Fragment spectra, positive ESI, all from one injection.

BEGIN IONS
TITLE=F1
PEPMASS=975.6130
359.1841 142 C21H27O5+
390.3166 138 C28H40N+
466.3217 327
467.3348 134
510.2917 999 C23H44NO11+
511.3006 236
512.3004 205 C30H42NO6+
547.3483 152 C28H51O10+
568.3199 125
704.2527 132
END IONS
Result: Tentative composition C53H87N2O14+. Confidence 0.56. RT 7.6 min.
Structure candidates for C53H83NO14 [M+NH4]+, most likely first: 001, RAD, COC1CC2CCC(C)C(O)(O2)C(=O)C(=O)N2CCCCC2C(=O)OC(C(C)CC2CCC(OCCO)C(OC)C2)CC(=O)C(C)C=C(C)C(O)C(OC)C(=O)C(C)CC(C)C=CC=CC=C1C 0.14; other 0.86

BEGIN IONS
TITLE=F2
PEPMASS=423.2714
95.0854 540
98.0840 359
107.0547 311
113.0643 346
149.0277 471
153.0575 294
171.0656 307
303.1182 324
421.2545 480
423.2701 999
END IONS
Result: Small ions: 95.0854 C7H11+. RT 8.8 min.

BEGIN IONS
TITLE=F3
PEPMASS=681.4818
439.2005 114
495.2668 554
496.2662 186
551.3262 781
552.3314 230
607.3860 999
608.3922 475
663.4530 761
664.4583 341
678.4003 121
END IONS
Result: Tentative composition C42H67NO4P+. Class: Organic phosphoric acids and derivatives. The selected precursor is its M+1 isotope peak. Confidence 0.83. RT 10.0 min.

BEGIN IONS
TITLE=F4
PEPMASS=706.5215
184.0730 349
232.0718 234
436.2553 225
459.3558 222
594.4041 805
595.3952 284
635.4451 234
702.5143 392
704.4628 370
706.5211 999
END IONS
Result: Unknown. RT 11.0 min.

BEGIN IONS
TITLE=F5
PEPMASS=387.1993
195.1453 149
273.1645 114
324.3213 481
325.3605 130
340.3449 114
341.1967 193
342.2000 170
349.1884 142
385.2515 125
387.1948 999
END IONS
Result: Unknown. RT 11.9 min.

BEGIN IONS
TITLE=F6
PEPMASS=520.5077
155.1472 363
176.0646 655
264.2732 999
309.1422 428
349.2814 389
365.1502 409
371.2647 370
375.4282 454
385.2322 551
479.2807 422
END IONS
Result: Tentative composition C34H66NO2+. Much of the strong signal is not assigned to this ion. RT 12.8 min.

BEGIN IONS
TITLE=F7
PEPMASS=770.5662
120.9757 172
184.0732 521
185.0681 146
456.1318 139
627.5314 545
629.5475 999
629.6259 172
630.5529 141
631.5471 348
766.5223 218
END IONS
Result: Tentative composition C43H81NO8P+. RT 13.3 min.

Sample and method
Organism: Mus musculus
Mass spectrometer: maXis
Health: healthy
Method: extraction methanol-water (1:1); C18 positive ESI
Extract: methanol-water (1:1)
Genotype: germ free
Sex: female
Dataset: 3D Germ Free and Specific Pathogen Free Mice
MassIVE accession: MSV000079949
